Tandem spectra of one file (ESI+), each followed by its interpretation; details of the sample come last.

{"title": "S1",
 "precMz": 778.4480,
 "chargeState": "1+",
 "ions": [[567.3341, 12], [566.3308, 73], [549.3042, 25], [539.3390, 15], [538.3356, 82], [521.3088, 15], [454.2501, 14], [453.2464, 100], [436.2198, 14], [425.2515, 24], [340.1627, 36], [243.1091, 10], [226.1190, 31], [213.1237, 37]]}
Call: [M+H]+ of C36H59N9O10; a weak lead is CCC(C)C(NC(=O)C(CC(N)=O)NC(=O)C(CCC(N)=O)NC(=O)C1CCCN1C(=O)C(N)CC(C)C)C(=O)N1CCCC1C(=O)N1CCCC1C(=O)O or something close to it. RT 177 s.
Possible structures for C36H59N9O10 [M+H]+ (probability): CCC(C)C(NC(=O)C(CC(N)=O)NC(=O)C(CCC(N)=O)NC(=O)C1CCCN1C(=O)C(N)CC(C)C)C(=O)N1CCCC1C(=O)N1CCCC1C(=O)O: 0.24; something else: 0.76
Peak assignments: 213.1237 C10H17N2O3+; 226.1190 C10H16N3O3+

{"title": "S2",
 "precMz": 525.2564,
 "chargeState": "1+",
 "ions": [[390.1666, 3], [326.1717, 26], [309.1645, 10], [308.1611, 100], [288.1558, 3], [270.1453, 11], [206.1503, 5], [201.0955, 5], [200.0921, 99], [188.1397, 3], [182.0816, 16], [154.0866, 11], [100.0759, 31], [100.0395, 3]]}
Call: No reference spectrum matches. No formula scored well. Fragments with one fitting formula: 154.0866 C8H12NO2+, 100.0759 C5H10NO+. RT 178 s.

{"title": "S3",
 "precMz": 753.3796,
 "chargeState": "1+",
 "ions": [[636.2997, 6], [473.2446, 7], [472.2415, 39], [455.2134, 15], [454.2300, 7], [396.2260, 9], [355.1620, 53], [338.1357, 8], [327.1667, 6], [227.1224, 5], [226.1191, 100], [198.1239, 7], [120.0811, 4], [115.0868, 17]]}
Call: Ion C33H53N8O12+, likely [M+H]+ of C33H52N8O12; structure open. RT 178 s.
Peak assignments: 115.0868 C5H11N2O+; 120.0811 C8H10N+; 198.1239 C9H16N3O2+; 226.1191 C10H16N3O3+

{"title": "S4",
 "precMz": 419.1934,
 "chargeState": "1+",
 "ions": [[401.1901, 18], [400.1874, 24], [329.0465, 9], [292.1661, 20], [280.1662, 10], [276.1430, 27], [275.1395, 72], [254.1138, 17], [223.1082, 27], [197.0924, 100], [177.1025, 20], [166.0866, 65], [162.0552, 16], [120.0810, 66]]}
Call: Ion C20H27N4O6+, likely [M+H]+ of C20H26N4O6; structure open. RT 178 s.
Peak assignments: 120.0810 C8H10N+; 162.0552 C9H8NO2+; 166.0866 C9H12NO2+; 177.1025 C10H13N2O+; 197.0924 C9H13N2O3+; 223.1082 C11H15N2O3+; 254.1138 C11H16N3O4+; 275.1395 C15H19N2O3+; 280.1662 C14H22N3O3+; 292.1661 C15H22N3O3+

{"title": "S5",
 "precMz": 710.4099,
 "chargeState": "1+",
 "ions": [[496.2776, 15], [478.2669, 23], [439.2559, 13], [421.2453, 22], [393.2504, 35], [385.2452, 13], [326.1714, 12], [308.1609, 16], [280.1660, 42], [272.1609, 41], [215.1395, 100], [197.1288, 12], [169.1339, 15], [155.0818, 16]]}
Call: [M+H]+ of C33H55N7O10; a weak lead is CC(C)CC(NC(=O)C(NC(=O)C1CCCN1C(=O)C(N)CCC(=O)O)C(C)C)C(=O)NCC(=O)N1CCCC1C(=O)NC(C(=O)O)C(C)C or something close to it. RT 180 s.
Possible structures for C33H55N7O10 [M+H]+ (probability): CC(C)CC(NC(=O)C(NC(=O)C1CCCN1C(=O)C(N)CCC(=O)O)C(C)C)C(=O)NCC(=O)N1CCCC1C(=O)NC(C(=O)O)C(C)C: 0.66; something else: 0.34
Peak assignments: 155.0818 C7H11N2O2+; 169.1339 C9H17N2O+; 197.1288 C10H17N2O2+; 215.1395 C10H19N2O3+; 280.1660 C14H22N3O3+; 496.2776 C23H38N5O7+

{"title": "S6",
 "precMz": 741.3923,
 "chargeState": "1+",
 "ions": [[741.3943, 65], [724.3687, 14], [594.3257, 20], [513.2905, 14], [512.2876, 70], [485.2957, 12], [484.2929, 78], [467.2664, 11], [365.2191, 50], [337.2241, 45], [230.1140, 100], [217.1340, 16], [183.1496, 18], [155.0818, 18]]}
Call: [M+H]+ of C36H52N8O9; a weak lead is CCC(C)C(NC(=O)C1CCCN1C(=O)CNC(=O)C1CCCN1C(=O)C(N)Cc1ccccc1)C(=O)N1CCCC1C(=O)NC(CC(N)=O)C(=O)O or something close to it. RT 183 s.
Possible structures for C36H52N8O9 [M+H]+ (probability): CCC(C)C(NC(=O)C1CCCN1C(=O)CNC(=O)C1CCCN1C(=O)C(N)Cc1ccccc1)C(=O)N1CCCC1C(=O)NC(CC(N)=O)C(=O)O: 0.55; CC(C)CC(NC(=O)C1CCCN1C(=O)CNC(=O)C1CCCN1C(=O)C(N)Cc1ccccc1)C(=O)N1CCCC1C(=O)NC(CC(N)=O)C(=O)O (in silico): 0.03; something else: 0.42
Peak assignments: 155.0818 C7H11N2O2+; 183.1496 C10H19N2O+; 217.1340 C13H17N2O+; 337.2241 C17H29N4O3+; 724.3687 C36H50N7O9+ loss of NH3; 741.3943 C36H53N8O9+ (precursor)

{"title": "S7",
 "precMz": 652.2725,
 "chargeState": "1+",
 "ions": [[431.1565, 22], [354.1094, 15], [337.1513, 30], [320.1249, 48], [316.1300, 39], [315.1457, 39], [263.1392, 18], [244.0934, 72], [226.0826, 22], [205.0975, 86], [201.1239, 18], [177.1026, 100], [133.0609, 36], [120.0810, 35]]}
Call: Tentative composition C31H38N7O9+. RT 187 s.
Possible structures for C31H37N7O9 [M+H]+ (probability): NC(=O)CCC(N)C(=O)NCC(=O)NC(Cc1ccccc1)C(=O)NC(CC(=O)O)C(=O)NC(Cc1c[nH]c2ccccc12)C(=O)O (in silico): 0.08; NC(=O)CCC(NC(=O)C(CC(=O)O)NC(=O)CNC(=O)C(N)Cc1ccccc1)C(=O)NC(Cc1c[nH]c2ccccc12)C(=O)O (in silico): 0.05; something else: 0.87
Peak assignments: 120.0810 C8H10N+; 133.0609 C4H9N2O3+; 177.1026 C10H13N2O+; 201.1239 C9H17N2O3+; 205.0975 C11H13N2O2+; 263.1392 C14H19N2O3+; 315.1457 C16H19N4O3+; 337.1513 C15H21N4O5+; 431.1565 C20H23N4O7+

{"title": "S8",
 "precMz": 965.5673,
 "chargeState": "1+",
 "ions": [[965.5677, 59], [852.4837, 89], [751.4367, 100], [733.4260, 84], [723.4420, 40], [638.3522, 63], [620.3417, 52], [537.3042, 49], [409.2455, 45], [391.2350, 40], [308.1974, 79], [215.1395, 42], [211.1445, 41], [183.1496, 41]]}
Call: [M+H]+ of C45H76N10O13; a weak lead is CCC(C)C(N)C(=O)N1CCCC1C(=O)N1CCCC1C(=O)NC(CC(C)C)C(=O)NC(C(=O)NC(CCC(N)=O)C(=O)NC(C(=O)N1CCCC1C(=O)NC(C(=O)O)C(C)C)C(C)O)C(C)O or something close to it. Class: Polypeptides. RT 190 s.
Possible structures for C45H76N10O13 [M+H]+ (probability): CCC(C)C(N)C(=O)N1CCCC1C(=O)N1CCCC1C(=O)NC(CC(C)C)C(=O)NC(C(=O)NC(CCC(N)=O)C(=O)NC(C(=O)N1CCCC1C(=O)NC(C(=O)O)C(C)C)C(C)O)C(C)O: 0.50; something else: 0.50
Peak assignments: 183.1496 C10H19N2O+; 211.1445 C11H19N2O2+; 215.1395 C10H19N2O3+; 308.1974 C16H26N3O3+; 965.5677 C45H77N10O13+ (precursor)

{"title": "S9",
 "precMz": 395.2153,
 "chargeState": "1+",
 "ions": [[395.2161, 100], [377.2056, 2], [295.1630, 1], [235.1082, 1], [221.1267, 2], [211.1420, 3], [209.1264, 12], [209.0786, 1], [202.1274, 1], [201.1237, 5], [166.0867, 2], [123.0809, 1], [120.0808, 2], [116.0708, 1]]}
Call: Tentative composition C18H32N2NaO6+. RT 190 s.
Peak assignments: 116.0708 C5H10NO2+; 120.0808 C8H10N+; 123.0809 C8H11O+; 166.0867 C9H12NO2+; 201.1237 C9H17N2O3+; 209.0786 C9H14NaO4+; 209.1264 C9H18N2NaO2+; 211.1420 C9H20N2NaO2+; 221.1267 C10H18N2NaO2+; 295.1630 C13H24N2NaO4+; 377.2056 C18H30N2NaO5+ loss of H2O; 395.2161 C18H32N2NaO6+ (precursor)

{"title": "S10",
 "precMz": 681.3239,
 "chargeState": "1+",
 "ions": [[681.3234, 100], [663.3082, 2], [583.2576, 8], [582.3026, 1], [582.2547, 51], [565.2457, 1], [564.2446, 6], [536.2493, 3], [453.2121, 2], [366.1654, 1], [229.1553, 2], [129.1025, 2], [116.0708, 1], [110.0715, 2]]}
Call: Ion C32H46N6NaO9+, likely [M+Na]+ of C32H46N6O9; structure open. RT 191 s.

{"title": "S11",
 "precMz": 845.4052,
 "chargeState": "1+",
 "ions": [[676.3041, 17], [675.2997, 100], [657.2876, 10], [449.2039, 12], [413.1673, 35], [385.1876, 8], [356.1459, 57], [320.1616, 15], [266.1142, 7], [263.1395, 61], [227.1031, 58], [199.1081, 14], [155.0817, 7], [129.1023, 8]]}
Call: Ion C39H57N8O13+, likely [M+H]+ of C39H56N8O13; structure open. RT 192 s.
Peak assignments: 129.1023 C6H13N2O+; 155.0817 C7H11N2O2+; 199.1081 C9H15N2O3+; 263.1395 C14H19N2O3+

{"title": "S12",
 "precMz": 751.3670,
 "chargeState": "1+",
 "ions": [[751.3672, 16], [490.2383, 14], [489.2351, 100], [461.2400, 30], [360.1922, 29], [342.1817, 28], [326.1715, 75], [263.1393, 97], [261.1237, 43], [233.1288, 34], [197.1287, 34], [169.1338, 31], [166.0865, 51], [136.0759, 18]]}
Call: Likely CC(C)C(NC(=O)C1CCCN1C(=O)C(N)Cc1ccc(O)cc1)C(=O)NC(CCC(=O)O)C(=O)N1CCCC1C(=O)NC(Cc1ccccc1)C(=O)O or a close isomer (C38H50N6O10, [M+H]+). RT 196 s.
Possible structures for C38H50N6O10 [M+H]+ (probability): CC(C)C(NC(=O)C1CCCN1C(=O)C(N)Cc1ccc(O)cc1)C(=O)NC(CCC(=O)O)C(=O)N1CCCC1C(=O)NC(Cc1ccccc1)C(=O)O: 0.79; something else: 0.21
Peak assignments: 136.0759 C8H10NO+; 166.0865 C9H12NO2+; 169.1338 C9H17N2O+; 197.1287 C10H17N2O2+; 233.1288 C13H17N2O2+; 261.1237 C14H17N2O3+; 263.1393 C14H19N2O3+; 326.1715 C15H24N3O5+; 342.1817 C19H24N3O3+; 360.1922 C19H26N3O4+; 489.2351 C24H33N4O7+; 751.3672 C38H51N6O10+ (precursor)

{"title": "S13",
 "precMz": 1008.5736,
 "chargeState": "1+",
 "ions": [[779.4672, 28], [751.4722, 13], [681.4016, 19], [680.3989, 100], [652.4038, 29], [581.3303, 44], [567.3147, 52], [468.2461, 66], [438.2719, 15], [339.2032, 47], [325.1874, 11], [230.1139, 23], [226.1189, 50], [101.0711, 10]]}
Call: [M+H]+ of C46H77N11O14; a weak lead is CCC(C)C(NC(=O)C(CCC(=O)O)NC(=O)C(CC(C)C)NC(=O)C(CCC(N)=O)NC(=O)C1CCCN1C(=O)C(N)C(C)C)C(=O)NC(C(=O)N1CCCC1C(=O)NC(CC(N)=O)C(=O)O)C(C)C or something close to it. RT 198 s.
Possible structures for C46H77N11O14 [M+H]+ (probability): CCC(C)C(NC(=O)C(CCC(=O)O)NC(=O)C(CC(C)C)NC(=O)C(CCC(N)=O)NC(=O)C1CCCN1C(=O)C(N)C(C)C)C(=O)NC(C(=O)N1CCCC1C(=O)NC(CC(N)=O)C(=O)O)C(C)C: 0.26; something else: 0.74
Peak assignments: 101.0711 C4H9N2O+; 226.1189 C10H16N3O3+

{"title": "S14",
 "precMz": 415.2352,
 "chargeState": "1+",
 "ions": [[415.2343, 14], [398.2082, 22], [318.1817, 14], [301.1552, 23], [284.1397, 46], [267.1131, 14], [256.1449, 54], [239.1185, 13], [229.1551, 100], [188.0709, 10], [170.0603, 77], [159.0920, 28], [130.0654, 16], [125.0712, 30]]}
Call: [M+H]+ of C22H30N4O4; a weak lead is CCC(C)C(NC(=O)C1CCCN1C(=O)C(N)Cc1c[nH]c2ccccc12)C(=O)O or something close to it. RT 200 s.
Possible structures for C22H30N4O4 [M+H]+ (probability): CCC(C)C(NC(=O)C1CCCN1C(=O)C(N)Cc1c[nH]c2ccccc12)C(=O)O: 0.10; CC(C)CC(NC(=O)C1CCCN1C(=O)C(N)Cc1c[nH]c2ccccc12)C(=O)O: 0.06; something else: 0.84
Peak assignments: 125.0712 C6H9N2O+; 130.0654 C9H8N+; 159.0920 C10H11N2+; 170.0603 C11H8NO+; 188.0709 C11H10NO2+; 229.1551 C11H21N2O3+; 239.1185 C15H15N2O+; 256.1449 C15H18N3O+; 267.1131 C16H15N2O2+; 284.1397 C16H18N3O2+; 301.1552 C17H21N2O3+; 318.1817 C17H24N3O3+ loss of C5H7NO; 398.2082 C22H28N3O4+ loss of NH3; 415.2343 C22H31N4O4+ (precursor)

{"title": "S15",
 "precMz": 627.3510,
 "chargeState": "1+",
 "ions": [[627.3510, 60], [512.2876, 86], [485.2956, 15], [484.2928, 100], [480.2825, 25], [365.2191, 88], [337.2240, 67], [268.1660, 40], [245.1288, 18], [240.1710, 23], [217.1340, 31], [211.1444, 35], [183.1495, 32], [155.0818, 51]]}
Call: Ion C32H47N6O7+, likely [M+H]+ of C32H46N6O7; structure open. Class: Polypeptides. RT 201 s.
Possible structures for C32H46N6O7 [M+H]+ (probability): CCC(C)C(NC(=O)C1CCCN1C(=O)CNC(=O)C1CCCN1C(=O)C(N)Cc1ccccc1)C(=O)N1CCCC1C(=O)O (in silico): 0.07; CC(C)CC(NC(=O)C1CCCN1C(=O)CNC(=O)C1CCCN1C(=O)C(N)Cc1ccccc1)C(=O)N1CCCC1C(=O)O (in silico): 0.05; something else: 0.88
Peak assignments: 155.0818 C7H11N2O2+; 183.1495 C10H19N2O+; 211.1444 C11H19N2O2+; 217.1340 C13H17N2O+; 240.1710 C12H22N3O2+; 245.1288 C14H17N2O2+; 268.1660 C13H22N3O3+; 365.2191 C18H29N4O4+; 480.2825 C23H38N5O6+; 484.2928 C26H38N5O4+; 512.2876 C27H38N5O5+; 627.3510 C32H47N6O7+ (precursor)

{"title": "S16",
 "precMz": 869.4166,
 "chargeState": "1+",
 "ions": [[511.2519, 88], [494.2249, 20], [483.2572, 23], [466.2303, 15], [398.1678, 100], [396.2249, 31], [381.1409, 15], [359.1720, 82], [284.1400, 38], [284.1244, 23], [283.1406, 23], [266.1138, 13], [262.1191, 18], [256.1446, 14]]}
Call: Ion C40H57N10O12+, likely [M+H]+ of C40H56N10O12; structure open. RT 201 s.
Peak assignments: 256.1446 C15H18N3O+; 262.1191 C13H16N3O3+; 284.1400 C16H18N3O2+

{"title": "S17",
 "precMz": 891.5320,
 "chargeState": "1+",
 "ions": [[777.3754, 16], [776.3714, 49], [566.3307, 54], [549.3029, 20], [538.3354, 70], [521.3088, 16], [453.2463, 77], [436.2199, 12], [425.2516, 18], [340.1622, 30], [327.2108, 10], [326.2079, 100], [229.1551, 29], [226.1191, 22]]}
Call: [M+H]+ of C42H70N10O11; a weak lead is CCC(C)C(NC(=O)C(CC(N)=O)NC(=O)C(CCC(N)=O)NC(=O)C1CCCN1C(=O)C(N)CC(C)C)C(=O)N1CCCC1C(=O)N1CCCC1C(=O)NC(CC(C)C)C(=O)O or something close to it. RT 203 s.
Possible structures for C42H70N10O11 [M+H]+ (probability): CCC(C)C(NC(=O)C(CC(N)=O)NC(=O)C(CCC(N)=O)NC(=O)C1CCCN1C(=O)C(N)CC(C)C)C(=O)N1CCCC1C(=O)N1CCCC1C(=O)NC(CC(C)C)C(=O)O: 0.13; something else: 0.87
Peak assignments: 226.1191 C10H16N3O3+; 229.1551 C11H21N2O3+

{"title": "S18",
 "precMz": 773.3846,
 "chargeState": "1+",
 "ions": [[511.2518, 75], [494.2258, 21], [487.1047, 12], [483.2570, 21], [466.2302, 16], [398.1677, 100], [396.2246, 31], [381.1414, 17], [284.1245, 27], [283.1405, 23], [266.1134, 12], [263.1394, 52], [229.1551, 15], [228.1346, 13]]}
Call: Ion C36H53N8O11+, likely [M+H]+ of C36H52N8O11; structure open. RT 206 s.
Peak assignments: 228.1346 C10H18N3O3+; 229.1551 C11H21N2O3+; 263.1394 C14H19N2O3+; 494.2258 C22H32N5O8+

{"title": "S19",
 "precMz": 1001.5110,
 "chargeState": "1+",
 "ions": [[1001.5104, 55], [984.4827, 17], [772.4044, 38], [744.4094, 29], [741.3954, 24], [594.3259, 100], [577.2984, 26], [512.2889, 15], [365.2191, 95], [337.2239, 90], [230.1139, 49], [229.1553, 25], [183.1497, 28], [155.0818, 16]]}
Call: [M+H]+ of C50H68N10O12; a weak lead is CCC(C)C(NC(=O)C1CCCN1C(=O)CNC(=O)C1CCCN1C(=O)C(Cc1ccccc1)NC(=O)C1CCCN1C(=O)C(N)Cc1ccc(O)cc1)C(=O)N1CCCC1C(=O)NC(CC(N)=O)C(=O)O or something close to it. Class: Carboxylic acids and derivatives. RT 208 s.
Possible structures for C50H68N10O12 [M+H]+ (probability): CCC(C)C(NC(=O)C1CCCN1C(=O)CNC(=O)C1CCCN1C(=O)C(Cc1ccccc1)NC(=O)C1CCCN1C(=O)C(N)Cc1ccc(O)cc1)C(=O)N1CCCC1C(=O)NC(CC(N)=O)C(=O)O: 0.38; something else: 0.62
Peak assignments: 155.0818 C7H11N2O2+; 183.1497 C10H19N2O+; 229.1553 C11H21N2O3+; 984.4827 C50H66N9O12+ loss of NH3; 1001.5104 C50H69N10O12+ (precursor)

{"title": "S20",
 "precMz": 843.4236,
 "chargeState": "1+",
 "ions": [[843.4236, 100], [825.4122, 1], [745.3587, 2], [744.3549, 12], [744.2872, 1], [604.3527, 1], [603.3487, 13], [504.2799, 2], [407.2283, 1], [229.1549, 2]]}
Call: Ion C38H60N8NaO12+, likely [M+Na]+ of C38H60N8O12; structure open. This ion alone may not settle the call. RT 209 s.
Peak assignments: 229.1549 C11H21N2O3+; 825.4122 C38H58N8NaO11+ loss of H2O; 843.4236 C38H60N8NaO12+ (precursor)

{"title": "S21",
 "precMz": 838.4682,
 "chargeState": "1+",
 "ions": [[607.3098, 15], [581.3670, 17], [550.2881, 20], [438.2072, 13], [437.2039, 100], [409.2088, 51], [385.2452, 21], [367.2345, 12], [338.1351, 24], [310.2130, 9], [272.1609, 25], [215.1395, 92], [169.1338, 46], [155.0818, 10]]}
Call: Tentative composition C38H64N9O12+. This ion alone may not settle the call. RT 209 s.
Peak assignments: 155.0818 C7H11N2O2+; 169.1338 C9H17N2O+; 215.1395 C10H19N2O3+; 310.2130 C16H28N3O3+

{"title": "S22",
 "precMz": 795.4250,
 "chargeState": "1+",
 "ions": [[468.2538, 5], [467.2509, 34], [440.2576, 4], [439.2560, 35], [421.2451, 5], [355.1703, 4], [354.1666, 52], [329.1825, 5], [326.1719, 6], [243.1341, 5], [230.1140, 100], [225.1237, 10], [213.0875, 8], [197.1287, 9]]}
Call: Ion C36H59N8O12+, likely [M+H]+ of C36H58N8O12; structure open. RT 210 s.
Possible structures for C36H58N8O12 [M+H]+ (probability): CCC(C)C(NC(=O)C(CCC(=O)O)NC(=O)C(CC(C)C)NC(=O)C1CCC(=O)N1)C(=O)NC(C(=O)N1CCCC1C(=O)NC(CC(N)=O)C(=O)O)C(C)C (in silico): 0.08; CCC(C)C(NC(=O)C1CCC(=O)N1)C(=O)NC(CCC(=O)O)C(=O)NC(C(=O)NC(C(=O)N1CCCC1C(=O)NC(CC(N)=O)C(=O)O)C(C)C)C(C)CC (in silico): 0.03; something else: 0.89
Peak assignments: 197.1287 C10H17N2O2+; 225.1237 C11H17N2O3+

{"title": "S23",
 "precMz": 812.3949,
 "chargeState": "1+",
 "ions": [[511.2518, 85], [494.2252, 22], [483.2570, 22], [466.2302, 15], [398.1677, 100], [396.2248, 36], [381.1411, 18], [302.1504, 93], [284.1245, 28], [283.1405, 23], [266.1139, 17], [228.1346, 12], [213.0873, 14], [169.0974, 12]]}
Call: Ion C38H54N9O11+, likely [M+H]+ of C38H53N9O11; structure open. RT 211 s.
Peak assignments: 169.0974 C8H13N2O2+; 228.1346 C10H18N3O3+; 302.1504 C16H20N3O3+

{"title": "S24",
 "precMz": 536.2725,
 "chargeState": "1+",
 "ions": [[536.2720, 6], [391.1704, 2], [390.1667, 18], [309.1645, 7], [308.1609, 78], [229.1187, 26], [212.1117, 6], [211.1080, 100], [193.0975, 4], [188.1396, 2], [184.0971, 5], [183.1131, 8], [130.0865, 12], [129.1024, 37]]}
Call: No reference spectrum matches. No formula scored well. Fragments with one fitting formula: 130.0865 C6H12NO2+, 129.1024 C6H13N2O+. RT 211 s.

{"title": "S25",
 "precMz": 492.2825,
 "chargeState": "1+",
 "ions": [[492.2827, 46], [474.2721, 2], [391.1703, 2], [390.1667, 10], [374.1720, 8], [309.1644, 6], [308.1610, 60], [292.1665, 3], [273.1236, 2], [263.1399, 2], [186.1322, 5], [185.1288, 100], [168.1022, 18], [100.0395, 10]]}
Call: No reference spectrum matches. No formula scored well. Fragments with one fitting formula: 100.0395 C4H6NO2+. RT 211 s.

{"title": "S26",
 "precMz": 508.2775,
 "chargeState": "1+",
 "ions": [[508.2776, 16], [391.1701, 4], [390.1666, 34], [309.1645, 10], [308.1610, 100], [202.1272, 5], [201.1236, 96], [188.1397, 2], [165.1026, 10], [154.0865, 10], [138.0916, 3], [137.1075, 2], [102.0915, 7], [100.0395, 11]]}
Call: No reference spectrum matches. No formula scored well. Fragments with one fitting formula: 165.1026 C9H13N2O+, 154.0865 C8H12NO2+, 102.0915 C5H12NO+, 100.0395 C4H6NO2+. RT 216 s.

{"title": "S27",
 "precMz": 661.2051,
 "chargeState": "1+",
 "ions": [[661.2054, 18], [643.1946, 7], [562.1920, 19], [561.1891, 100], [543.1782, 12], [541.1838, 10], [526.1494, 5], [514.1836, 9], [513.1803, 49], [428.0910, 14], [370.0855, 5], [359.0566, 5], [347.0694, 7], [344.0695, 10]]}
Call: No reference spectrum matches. Candidate ion formulas, none certain: C34H33N2O12+, score 0.08. RT 223 s.

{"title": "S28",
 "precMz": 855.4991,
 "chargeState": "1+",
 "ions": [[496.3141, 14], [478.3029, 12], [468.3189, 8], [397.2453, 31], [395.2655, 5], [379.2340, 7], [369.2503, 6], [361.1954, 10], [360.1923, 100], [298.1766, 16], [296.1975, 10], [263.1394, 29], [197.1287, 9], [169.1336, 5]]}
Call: [M+H]+ of C43H66N8O10; a weak lead is CC(C)C(NC(=O)C(NC(=O)C1CCCN1C(=O)C(N)C(C)O)C(C)C)C(=O)NC(C(=O)N1CCCC1C(=O)N1CCCC1C(=O)NC(Cc1ccccc1)C(=O)O)C(C)C or something close to it. Class: Polypeptides. RT 227 s.
Possible structures for C43H66N8O10 [M+H]+ (probability): CC(C)C(NC(=O)C(NC(=O)C1CCCN1C(=O)C(N)C(C)O)C(C)C)C(=O)NC(C(=O)N1CCCC1C(=O)N1CCCC1C(=O)NC(Cc1ccccc1)C(=O)O)C(C)C: 0.63; something else: 0.37
Peak assignments: 169.1336 C9H17N2O+; 197.1287 C10H17N2O2+; 263.1394 C14H19N2O3+; 296.1975 C15H26N3O3+

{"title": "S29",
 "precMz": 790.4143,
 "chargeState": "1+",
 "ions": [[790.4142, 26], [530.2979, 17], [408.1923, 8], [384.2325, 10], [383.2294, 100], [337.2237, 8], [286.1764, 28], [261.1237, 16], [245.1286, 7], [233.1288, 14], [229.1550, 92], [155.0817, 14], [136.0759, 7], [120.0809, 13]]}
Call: Likely CCC(C)C(NC(=O)C1CCCN1C(=O)CNC(=O)C1CCCN1C(=O)C(Cc1ccccc1)NC(=O)C1CCCN1C(=O)C(N)Cc1ccc(O)cc1)C(=O)O or a close isomer (C41H55N7O9, [M+H]+). RT 228 s.
Possible structures for C41H55N7O9 [M+H]+ (probability): CCC(C)C(NC(=O)C1CCCN1C(=O)CNC(=O)C1CCCN1C(=O)C(Cc1ccccc1)NC(=O)C1CCCN1C(=O)C(N)Cc1ccc(O)cc1)C(=O)O: 0.72; something else: 0.28
Peak assignments: 120.0809 C8H10N+; 136.0759 C8H10NO+; 155.0817 C7H11N2O2+; 229.1550 C11H21N2O3+; 233.1288 C13H17N2O2+; 245.1286 C14H17N2O2+; 261.1237 C14H17N2O3+; 530.2979 C27H40N5O6+; 790.4142 C41H56N7O9+ (precursor)

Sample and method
Organism: Streptomyces sp.
Mass spectrometer: Q Exactive
Preparation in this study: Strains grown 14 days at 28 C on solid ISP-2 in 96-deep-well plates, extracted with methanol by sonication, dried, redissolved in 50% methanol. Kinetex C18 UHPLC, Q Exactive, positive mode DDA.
This injection: extract: methanol; time: 14 days; medium: ISP-2 agar; material: culture extract; method: C18 reversed phase, positive mode DDA, Q Exactive
Data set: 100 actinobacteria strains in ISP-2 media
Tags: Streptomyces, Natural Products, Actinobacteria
